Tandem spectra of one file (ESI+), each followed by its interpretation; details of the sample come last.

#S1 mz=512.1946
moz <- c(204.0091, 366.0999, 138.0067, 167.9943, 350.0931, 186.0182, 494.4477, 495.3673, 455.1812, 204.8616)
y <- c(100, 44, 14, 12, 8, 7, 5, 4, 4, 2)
assignment <- c(NA, "C13H20NO11+", NA, NA, "C9H20NO13+", NA, NA, NA, NA, NA)
Result: Best ion formula, uncertain: C20H34NO14+. This scan alone may not settle the call. Estimated probability 0.77. Retention time: 33.6 min.
Possible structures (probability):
  globo-H, CC(=O)NC1C(O)OC(CO)C(O)C1OC1OC(CO)C(O)C(O)C1OC1OC(C)C(O)C(O)C1O as [M+H-H2O]+ 8%
  CC(=O)NC1=COC(CO)C(OC2OC(CO)C(O)C(O)C2OC2OC(C)C(O)C(O)C2O)C1O as [M+H]+ 6%
  CC(=O)NC1=COC(CO)C(O)C1OC1OC(CO)C(O)C(O)C1OC1OC(C)C(O)C(O)C1O as [M+H]+ 3%
  other 83%

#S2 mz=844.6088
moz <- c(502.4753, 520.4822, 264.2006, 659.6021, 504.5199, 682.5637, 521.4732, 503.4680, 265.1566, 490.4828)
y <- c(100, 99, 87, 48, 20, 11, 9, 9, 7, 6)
assignment <- c("C34H62O2+•", NA, NA, NA, NA, NA, NA, NA, "C19H21O+", NA)
Result: Likely the lipid Hex2Cer 34:1;O2 (C46H87NO13, [M+H-H2O]+). This scan alone may not settle the call. Estimated probability 0.70. Retention time: 33.6 min.

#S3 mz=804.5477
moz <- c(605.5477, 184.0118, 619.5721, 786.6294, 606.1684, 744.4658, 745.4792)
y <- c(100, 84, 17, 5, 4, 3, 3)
assignment <- c("C39H73O4+", NA, NA, NA, NA, NA, NA)
Result: Best ion formula, uncertain: C46H79NO8P+. This scan alone may not settle the call. Estimated probability 0.68. Retention time: 33.7 min.

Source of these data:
Organism: Homo sapiens
Instrument: LTQ Orbitrap Velos
Preparation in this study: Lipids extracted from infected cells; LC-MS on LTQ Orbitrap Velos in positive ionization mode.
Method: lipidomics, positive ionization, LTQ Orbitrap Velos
Time: 36 h post-infection
Material: cells
Strain: 2B4
Dose: MOI 5
Treatment: mock infection
Title: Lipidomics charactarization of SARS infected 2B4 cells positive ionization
Tags: proteomics
Repository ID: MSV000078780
